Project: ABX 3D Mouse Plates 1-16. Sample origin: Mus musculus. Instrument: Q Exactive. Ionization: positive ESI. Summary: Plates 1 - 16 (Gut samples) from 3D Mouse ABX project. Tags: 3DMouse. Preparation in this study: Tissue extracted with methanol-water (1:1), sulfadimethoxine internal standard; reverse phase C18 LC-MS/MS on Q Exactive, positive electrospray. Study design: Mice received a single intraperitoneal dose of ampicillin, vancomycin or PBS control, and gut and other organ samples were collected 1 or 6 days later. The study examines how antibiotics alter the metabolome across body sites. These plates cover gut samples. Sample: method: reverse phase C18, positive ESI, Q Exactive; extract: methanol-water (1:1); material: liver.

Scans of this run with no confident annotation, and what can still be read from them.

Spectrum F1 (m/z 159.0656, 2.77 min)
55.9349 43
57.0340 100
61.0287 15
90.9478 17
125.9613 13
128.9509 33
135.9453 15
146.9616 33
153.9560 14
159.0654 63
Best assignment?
Tentative composition C7H11O4+.

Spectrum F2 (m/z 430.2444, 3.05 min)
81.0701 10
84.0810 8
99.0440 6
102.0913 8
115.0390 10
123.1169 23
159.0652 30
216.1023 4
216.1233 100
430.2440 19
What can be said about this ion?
[M+H]+ of C21H35NO8, probably COC(=O)CCC(=O)OCCN1C(C)(C)CC(OC(=O)CCC(=O)OC)CC1(C)C. Class: Carboxylic acids and derivatives. (p = 0.78).
Chance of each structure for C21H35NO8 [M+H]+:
COC(=O)CCC(=O)OCCN1C(C)(C)CC(OC(=O)CCC(=O)OC)CC1(C)C 0.78
other 0.22
Peak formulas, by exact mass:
81.0701 = C6H9+
84.0810 = C5H10N+ tetrahydropyridinium (piperidine type)
99.0440 = C5H7O2+
102.0913 = C5H12NO+
115.0390 = C5H7O3+ (*C(=O)CCC(=O)OC)
123.1169 = C9H15+
159.0652 = C7H11O4+ (*CCOC(=O)CCC(=O)OC)
216.1233 = C10H18NO4+
430.2440 = C21H36NO8+ (precursor)

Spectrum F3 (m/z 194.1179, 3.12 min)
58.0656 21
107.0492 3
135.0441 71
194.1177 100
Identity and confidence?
Tentatively (4-carboxyphenyl)methyl-trimethylazanium, C[N+](C)(C)Cc1ccc(C(=O)O)cc1 (C11H16NO2, [M]+). (p = 0.58).
Chance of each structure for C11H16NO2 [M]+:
(4-carboxyphenyl)methyl-trimethylazanium, C[N+](C)(C)Cc1ccc(C(=O)O)cc1 0.58
(3-carboxyphenyl)methyl-trimethylazanium, C[N+](C)(C)Cc1cccc(C(=O)O)c1 0.06
other 0.36
Peak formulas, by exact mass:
58.0656 = C3H8N+
107.0492 = C7H7O+ loss of C4H9NO
135.0441 = C8H7O2+ loss of C3H9N
194.1177 = C11H16NO2+ (precursor)

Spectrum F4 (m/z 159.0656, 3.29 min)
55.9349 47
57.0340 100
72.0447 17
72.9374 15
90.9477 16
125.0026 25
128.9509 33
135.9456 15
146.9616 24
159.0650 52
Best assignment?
Tentative composition C7H11O4+.

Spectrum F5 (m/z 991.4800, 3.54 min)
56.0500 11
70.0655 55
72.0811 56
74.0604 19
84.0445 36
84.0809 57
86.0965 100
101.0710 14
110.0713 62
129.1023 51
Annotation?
Small ions: 129.1023 C6H13N2O+, 110.0713 C5H8N3+, 101.0710 C4H9N2O+, 86.0965 C5H12N+, 84.0809 C5H10N+, 84.0445 C4H6NO+, 74.0604 C3H8NO+, 72.0811 C4H10N+, 70.0655 C4H8N+, 56.0500 C3H6N+. Often a marker: 110.0713 (histidine immonium), 86.0965 (leucine or isoleucine immonium), 84.0809 (lysine or pipecolate immonium); isomers are possible.

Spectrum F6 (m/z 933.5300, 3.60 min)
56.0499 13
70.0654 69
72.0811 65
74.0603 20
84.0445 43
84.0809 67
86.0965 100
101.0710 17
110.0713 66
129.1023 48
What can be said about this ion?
Small ions: 129.1023 C6H13N2O+, 110.0713 C5H8N3+, 101.0710 C4H9N2O+, 86.0965 C5H12N+, 84.0809 C5H10N+, 84.0445 C4H6NO+, 74.0603 C3H8NO+, 72.0811 C4H10N+, 70.0654 C4H8N+, 56.0499 C3H6N+. Often a marker: 110.0713 (histidine immonium), 86.0965 (leucine or isoleucine immonium), 84.0809 (lysine or pipecolate immonium); isomers are possible.

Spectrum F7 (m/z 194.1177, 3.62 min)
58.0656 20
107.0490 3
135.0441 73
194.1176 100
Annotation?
Tentatively (4-carboxyphenyl)methyl-trimethylazanium, C[N+](C)(C)Cc1ccc(C(=O)O)cc1 (C11H16NO2, [M]+). (p = 0.58).
Chance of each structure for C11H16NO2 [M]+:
(4-carboxyphenyl)methyl-trimethylazanium, C[N+](C)(C)Cc1ccc(C(=O)O)cc1 0.58
(3-carboxyphenyl)methyl-trimethylazanium, C[N+](C)(C)Cc1cccc(C(=O)O)c1 0.06
other 0.36
Peak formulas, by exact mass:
58.0656 = C3H8N+
135.0441 = C8H7O2+ loss of C3H9N
194.1176 = C11H16NO2+ (precursor)

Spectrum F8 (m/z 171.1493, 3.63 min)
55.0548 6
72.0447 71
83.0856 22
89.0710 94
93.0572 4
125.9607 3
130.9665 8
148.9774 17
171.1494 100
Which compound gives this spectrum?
C9H19N2O+; most likely C9H18N2O as [M+H]+. No structure assigned. (p = 0.90).
Chance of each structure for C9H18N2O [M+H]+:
3-Cyclohexyl-1,1-dimethylurea, CN(C)C(=O)NC1CCCCC1 0.28
other 0.72
Peak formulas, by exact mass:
55.0548 = C4H7+
72.0447 = C3H6NO+ loss of C6H13N
83.0856 = C6H11+ loss of C3H8N2O
89.0710 = C3H9N2O+ loss of C6H10
171.1494 = C9H19N2O+ (precursor)

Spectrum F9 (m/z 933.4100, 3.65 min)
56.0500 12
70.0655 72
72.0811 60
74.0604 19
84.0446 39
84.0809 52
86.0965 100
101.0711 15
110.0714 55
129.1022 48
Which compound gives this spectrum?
Small ions: 129.1022 C6H13N2O+, 110.0714 C5H8N3+, 101.0711 C4H9N2O+, 86.0965 C5H12N+, 84.0809 C5H10N+, 84.0446 C4H6NO+, 74.0604 C3H8NO+, 72.0811 C4H10N+, 70.0655 C4H8N+, 56.0500 C3H6N+. Often a marker: 110.0714 (histidine immonium), 86.0965 (leucine or isoleucine immonium), 84.0809 (lysine or pipecolate immonium); isomers are possible.

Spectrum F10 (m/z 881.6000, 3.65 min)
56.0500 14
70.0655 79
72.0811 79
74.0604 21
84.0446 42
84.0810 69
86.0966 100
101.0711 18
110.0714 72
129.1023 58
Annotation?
Small ions: 129.1023 C6H13N2O+, 110.0714 C5H8N3+, 101.0711 C4H9N2O+, 86.0966 C5H12N+, 84.0810 C5H10N+, 84.0446 C4H6NO+, 74.0604 C3H8NO+, 72.0811 C4H10N+, 70.0655 C4H8N+, 56.0500 C3H6N+. Often a marker: 110.0714 (histidine immonium), 86.0966 (leucine or isoleucine immonium), 84.0810 (lysine or pipecolate immonium); isomers are possible.

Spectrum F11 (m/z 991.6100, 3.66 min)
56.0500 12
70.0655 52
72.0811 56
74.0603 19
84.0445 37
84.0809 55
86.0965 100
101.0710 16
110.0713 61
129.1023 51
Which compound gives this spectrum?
Small ions: 129.1023 C6H13N2O+, 110.0713 C5H8N3+, 101.0710 C4H9N2O+, 86.0965 C5H12N+, 84.0809 C5H10N+, 84.0445 C4H6NO+, 74.0603 C3H8NO+, 72.0811 C4H10N+, 70.0655 C4H8N+, 56.0500 C3H6N+. Often a marker: 110.0713 (histidine immonium), 86.0965 (leucine or isoleucine immonium), 84.0809 (lysine or pipecolate immonium); isomers are possible.

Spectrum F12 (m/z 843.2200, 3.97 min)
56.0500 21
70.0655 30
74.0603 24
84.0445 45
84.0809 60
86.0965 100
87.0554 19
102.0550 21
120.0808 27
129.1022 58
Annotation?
Small ions: 129.1022 C6H13N2O+, 120.0808 C8H10N+, 102.0550 C4H8NO2+, 87.0554 C3H7N2O+, 86.0965 C5H12N+, 84.0809 C5H10N+, 84.0445 C4H6NO+, 74.0603 C3H8NO+, 70.0655 C4H8N+, 56.0500 C3H6N+. Often a marker: 120.0808 (phenylalanine immonium), 86.0965 (leucine or isoleucine immonium), 84.0809 (lysine or pipecolate immonium); isomers are possible.

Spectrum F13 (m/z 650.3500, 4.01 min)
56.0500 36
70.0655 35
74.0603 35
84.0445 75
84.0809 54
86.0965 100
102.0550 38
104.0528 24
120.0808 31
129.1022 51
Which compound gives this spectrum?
Tentative composition C33H49N5NaO7+. This ion alone may not settle the call. (p = 0.86).
Peak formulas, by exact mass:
56.0500 = C3H6N+
70.0655 = C4H8N+
74.0603 = C3H8NO+
84.0445 = C4H6NO+
84.0809 = C5H10N+
86.0965 = C5H12N+
102.0550 = C4H8NO2+
120.0808 = C8H10N+
129.1022 = C6H13N2O+

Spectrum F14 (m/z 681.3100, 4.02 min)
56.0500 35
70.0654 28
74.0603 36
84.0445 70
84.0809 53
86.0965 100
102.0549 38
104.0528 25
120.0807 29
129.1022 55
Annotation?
Small ions: 129.1022 C6H13N2O+, 120.0807 C8H10N+, 102.0549 C4H8NO2+, 86.0965 C5H12N+, 84.0809 C5H10N+, 84.0445 C4H6NO+, 74.0603 C3H8NO+, 70.0654 C4H8N+, 56.0500 C3H6N+. Often a marker: 120.0807 (phenylalanine immonium), 86.0965 (leucine or isoleucine immonium), 84.0809 (lysine or pipecolate immonium); isomers are possible.

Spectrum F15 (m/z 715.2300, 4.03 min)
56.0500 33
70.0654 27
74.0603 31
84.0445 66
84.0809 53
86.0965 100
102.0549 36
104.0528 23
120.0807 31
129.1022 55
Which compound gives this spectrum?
Small ions: 129.1022 C6H13N2O+, 120.0807 C8H10N+, 102.0549 C4H8NO2+, 86.0965 C5H12N+, 84.0809 C5H10N+, 84.0445 C4H6NO+, 74.0603 C3H8NO+, 70.0654 C4H8N+, 56.0500 C3H6N+. Often a marker: 120.0807 (phenylalanine immonium), 86.0965 (leucine or isoleucine immonium), 84.0809 (lysine or pipecolate immonium); isomers are possible.

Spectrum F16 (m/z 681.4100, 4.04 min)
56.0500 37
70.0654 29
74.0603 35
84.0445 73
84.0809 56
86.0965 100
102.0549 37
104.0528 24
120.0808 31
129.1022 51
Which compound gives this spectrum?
Small ions: 129.1022 C6H13N2O+, 120.0808 C8H10N+, 102.0549 C4H8NO2+, 86.0965 C5H12N+, 84.0809 C5H10N+, 84.0445 C4H6NO+, 74.0603 C3H8NO+, 70.0654 C4H8N+, 56.0500 C3H6N+. Often a marker: 120.0808 (phenylalanine immonium), 86.0965 (leucine or isoleucine immonium), 84.0809 (lysine or pipecolate immonium); isomers are possible.

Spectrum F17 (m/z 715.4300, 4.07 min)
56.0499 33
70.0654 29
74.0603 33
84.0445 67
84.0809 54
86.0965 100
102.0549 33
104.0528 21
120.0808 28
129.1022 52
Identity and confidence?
Small ions: 129.1022 C6H13N2O+, 120.0808 C8H10N+, 102.0549 C4H8NO2+, 86.0965 C5H12N+, 84.0809 C5H10N+, 84.0445 C4H6NO+, 74.0603 C3H8NO+, 70.0654 C4H8N+, 56.0499 C3H6N+. Often a marker: 120.0808 (phenylalanine immonium), 86.0965 (leucine or isoleucine immonium), 84.0809 (lysine or pipecolate immonium); isomers are possible.

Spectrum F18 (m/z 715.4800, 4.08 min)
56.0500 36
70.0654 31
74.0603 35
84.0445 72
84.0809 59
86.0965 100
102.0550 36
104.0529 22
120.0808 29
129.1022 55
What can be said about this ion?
Small ions: 129.1022 C6H13N2O+, 120.0808 C8H10N+, 102.0550 C4H8NO2+, 86.0965 C5H12N+, 84.0809 C5H10N+, 84.0445 C4H6NO+, 74.0603 C3H8NO+, 70.0654 C4H8N+, 56.0500 C3H6N+. Often a marker: 120.0808 (phenylalanine immonium), 86.0965 (leucine or isoleucine immonium), 84.0809 (lysine or pipecolate immonium); isomers are possible.

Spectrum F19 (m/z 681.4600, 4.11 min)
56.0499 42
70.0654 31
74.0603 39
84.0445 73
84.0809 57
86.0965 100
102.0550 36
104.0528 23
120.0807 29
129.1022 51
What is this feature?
Small ions: 129.1022 C6H13N2O+, 120.0807 C8H10N+, 102.0550 C4H8NO2+, 86.0965 C5H12N+, 84.0809 C5H10N+, 84.0445 C4H6NO+, 74.0603 C3H8NO+, 70.0654 C4H8N+, 56.0499 C3H6N+. Often a marker: 120.0807 (phenylalanine immonium), 86.0965 (leucine or isoleucine immonium), 84.0809 (lysine or pipecolate immonium); isomers are possible.

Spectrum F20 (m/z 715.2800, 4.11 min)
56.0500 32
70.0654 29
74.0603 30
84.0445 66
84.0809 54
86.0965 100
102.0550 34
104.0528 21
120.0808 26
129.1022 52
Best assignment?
Small ions: 129.1022 C6H13N2O+, 120.0808 C8H10N+, 102.0550 C4H8NO2+, 86.0965 C5H12N+, 84.0809 C5H10N+, 84.0445 C4H6NO+, 74.0603 C3H8NO+, 70.0654 C4H8N+, 56.0500 C3H6N+. Often a marker: 120.0808 (phenylalanine immonium), 86.0965 (leucine or isoleucine immonium), 84.0809 (lysine or pipecolate immonium); isomers are possible.

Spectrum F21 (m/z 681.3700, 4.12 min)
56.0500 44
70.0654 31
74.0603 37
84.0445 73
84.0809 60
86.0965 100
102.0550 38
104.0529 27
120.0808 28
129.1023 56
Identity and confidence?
Small ions: 129.1023 C6H13N2O+, 120.0808 C8H10N+, 102.0550 C4H8NO2+, 86.0965 C5H12N+, 84.0809 C5H10N+, 84.0445 C4H6NO+, 74.0603 C3H8NO+, 70.0654 C4H8N+, 56.0500 C3H6N+. Often a marker: 120.0808 (phenylalanine immonium), 86.0965 (leucine or isoleucine immonium), 84.0809 (lysine or pipecolate immonium); isomers are possible.

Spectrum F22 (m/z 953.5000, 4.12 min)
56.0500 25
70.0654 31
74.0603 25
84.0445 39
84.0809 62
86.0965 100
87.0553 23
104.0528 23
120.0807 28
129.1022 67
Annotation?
Small ions: 129.1022 C6H13N2O+, 120.0807 C8H10N+, 87.0553 C3H7N2O+, 86.0965 C5H12N+, 84.0809 C5H10N+, 84.0445 C4H6NO+, 74.0603 C3H8NO+, 70.0654 C4H8N+, 56.0500 C3H6N+. Often a marker: 120.0807 (phenylalanine immonium), 86.0965 (leucine or isoleucine immonium), 84.0809 (lysine or pipecolate immonium); isomers are possible.

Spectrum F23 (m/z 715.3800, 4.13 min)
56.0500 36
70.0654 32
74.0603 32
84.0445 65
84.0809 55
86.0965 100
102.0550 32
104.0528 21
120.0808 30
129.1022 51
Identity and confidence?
Small ions: 129.1022 C6H13N2O+, 120.0808 C8H10N+, 102.0550 C4H8NO2+, 86.0965 C5H12N+, 84.0809 C5H10N+, 84.0445 C4H6NO+, 74.0603 C3H8NO+, 70.0654 C4H8N+, 56.0500 C3H6N+. Often a marker: 120.0808 (phenylalanine immonium), 86.0965 (leucine or isoleucine immonium), 84.0809 (lysine or pipecolate immonium); isomers are possible.

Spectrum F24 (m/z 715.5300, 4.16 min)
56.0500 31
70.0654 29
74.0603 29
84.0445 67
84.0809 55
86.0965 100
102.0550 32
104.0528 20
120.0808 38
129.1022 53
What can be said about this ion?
Small ions: 129.1022 C6H13N2O+, 120.0808 C8H10N+, 102.0550 C4H8NO2+, 86.0965 C5H12N+, 84.0809 C5H10N+, 84.0445 C4H6NO+, 74.0603 C3H8NO+, 70.0654 C4H8N+, 56.0500 C3H6N+. Often a marker: 120.0808 (phenylalanine immonium), 86.0965 (leucine or isoleucine immonium), 84.0809 (lysine or pipecolate immonium); isomers are possible. Ranked ion formulas (unconfirmed): C39H75N2O7S+ (97% of fragment height).

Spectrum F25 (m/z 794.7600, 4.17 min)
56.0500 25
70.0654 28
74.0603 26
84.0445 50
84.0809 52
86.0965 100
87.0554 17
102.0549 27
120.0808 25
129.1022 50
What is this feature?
Small ions: 129.1022 C6H13N2O+, 120.0808 C8H10N+, 102.0549 C4H8NO2+, 87.0554 C3H7N2O+, 86.0965 C5H12N+, 84.0809 C5H10N+, 84.0445 C4H6NO+, 74.0603 C3H8NO+, 70.0654 C4H8N+, 56.0500 C3H6N+. Often a marker: 120.0808 (phenylalanine immonium), 86.0965 (leucine or isoleucine immonium), 84.0809 (lysine or pipecolate immonium); isomers are possible.

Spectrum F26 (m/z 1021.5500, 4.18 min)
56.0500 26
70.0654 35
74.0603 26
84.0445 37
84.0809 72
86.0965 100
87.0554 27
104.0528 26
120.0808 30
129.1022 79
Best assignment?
Small ions: 129.1022 C6H13N2O+, 120.0808 C8H10N+, 87.0554 C3H7N2O+, 86.0965 C5H12N+, 84.0809 C5H10N+, 84.0445 C4H6NO+, 74.0603 C3H8NO+, 70.0654 C4H8N+, 56.0500 C3H6N+. Often a marker: 120.0808 (phenylalanine immonium), 86.0965 (leucine or isoleucine immonium), 84.0809 (lysine or pipecolate immonium); isomers are possible.

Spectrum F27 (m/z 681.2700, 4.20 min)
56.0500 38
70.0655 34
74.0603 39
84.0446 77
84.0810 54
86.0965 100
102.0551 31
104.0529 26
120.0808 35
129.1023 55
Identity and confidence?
Small ions: 129.1023 C6H13N2O+, 120.0808 C8H10N+, 102.0551 C4H8NO2+, 86.0965 C5H12N+, 84.0810 C5H10N+, 84.0446 C4H6NO+, 74.0603 C3H8NO+, 70.0655 C4H8N+, 56.0500 C3H6N+. Often a marker: 120.0808 (phenylalanine immonium), 86.0965 (leucine or isoleucine immonium), 84.0810 (lysine or pipecolate immonium); isomers are possible.

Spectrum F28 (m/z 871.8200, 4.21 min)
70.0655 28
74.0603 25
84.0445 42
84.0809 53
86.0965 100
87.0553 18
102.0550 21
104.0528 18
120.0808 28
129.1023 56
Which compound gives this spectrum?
Small ions: 129.1023 C6H13N2O+, 120.0808 C8H10N+, 102.0550 C4H8NO2+, 87.0553 C3H7N2O+, 86.0965 C5H12N+, 84.0809 C5H10N+, 84.0445 C4H6NO+, 74.0603 C3H8NO+, 70.0655 C4H8N+. Often a marker: 120.0808 (phenylalanine immonium), 86.0965 (leucine or isoleucine immonium), 84.0809 (lysine or pipecolate immonium); isomers are possible.

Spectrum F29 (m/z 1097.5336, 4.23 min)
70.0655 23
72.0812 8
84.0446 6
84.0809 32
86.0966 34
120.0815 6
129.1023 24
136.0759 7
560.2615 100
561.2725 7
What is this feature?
Small ions: 136.0759 C8H10NO+, 129.1023 C6H13N2O+, 120.0815 C8H10N+, 86.0966 C5H12N+, 84.0809 C5H10N+, 84.0446 C4H6NO+, 72.0812 C4H10N+, 70.0655 C4H8N+. Often a marker: 86.0966 (leucine or isoleucine immonium), 84.0809 (lysine or pipecolate immonium), 70.0655 (proline immonium); isomers are possible.

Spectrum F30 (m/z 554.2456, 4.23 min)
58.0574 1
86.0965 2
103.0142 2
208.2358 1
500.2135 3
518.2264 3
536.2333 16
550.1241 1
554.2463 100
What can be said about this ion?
Losses from the precursor: 2 H2O to 518.2264, 3 H2O to 500.2135. Small ions: 86.0965 C5H12N+. Ranked ion formulas (unconfirmed): C34H37NO4P+ (65% of fragment height).

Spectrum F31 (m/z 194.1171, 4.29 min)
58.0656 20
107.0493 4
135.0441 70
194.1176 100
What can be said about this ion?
Tentatively (4-carboxyphenyl)methyl-trimethylazanium, C[N+](C)(C)Cc1ccc(C(=O)O)cc1 (C11H16NO2, [M]+). (p = 0.58).
Chance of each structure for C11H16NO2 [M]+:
(4-carboxyphenyl)methyl-trimethylazanium, C[N+](C)(C)Cc1ccc(C(=O)O)cc1 0.58
(3-carboxyphenyl)methyl-trimethylazanium, C[N+](C)(C)Cc1cccc(C(=O)O)c1 0.06
other 0.36
Peak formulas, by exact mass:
58.0656 = C3H8N+
107.0493 = C7H7O+ loss of C4H9NO
135.0441 = C8H7O2+ loss of C3H9N
194.1176 = C11H16NO2+ (precursor)

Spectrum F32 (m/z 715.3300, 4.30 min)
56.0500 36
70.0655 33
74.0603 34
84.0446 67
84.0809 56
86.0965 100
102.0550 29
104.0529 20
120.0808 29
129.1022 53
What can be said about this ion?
Small ions: 129.1022 C6H13N2O+, 120.0808 C8H10N+, 102.0550 C4H8NO2+, 86.0965 C5H12N+, 84.0809 C5H10N+, 84.0446 C4H6NO+, 74.0603 C3H8NO+, 70.0655 C4H8N+, 56.0500 C3H6N+. Often a marker: 120.0808 (phenylalanine immonium), 86.0965 (leucine or isoleucine immonium), 84.0809 (lysine or pipecolate immonium); isomers are possible.

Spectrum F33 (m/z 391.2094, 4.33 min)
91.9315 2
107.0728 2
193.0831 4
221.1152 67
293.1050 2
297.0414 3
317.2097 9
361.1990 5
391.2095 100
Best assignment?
Losses from the precursor: C2H2O3 to 317.2097. Ranked ion formulas (unconfirmed): C20H32NaO6+ (72% of fragment height).

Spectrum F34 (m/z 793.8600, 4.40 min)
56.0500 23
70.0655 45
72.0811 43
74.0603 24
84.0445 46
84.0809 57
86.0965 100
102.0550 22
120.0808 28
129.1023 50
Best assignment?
Small ions: 129.1023 C6H13N2O+, 120.0808 C8H10N+, 102.0550 C4H8NO2+, 86.0965 C5H12N+, 84.0809 C5H10N+, 84.0445 C4H6NO+, 74.0603 C3H8NO+, 72.0811 C4H10N+, 70.0655 C4H8N+, 56.0500 C3H6N+. Often a marker: 120.0808 (phenylalanine immonium), 86.0965 (leucine or isoleucine immonium), 84.0809 (lysine or pipecolate immonium); isomers are possible.
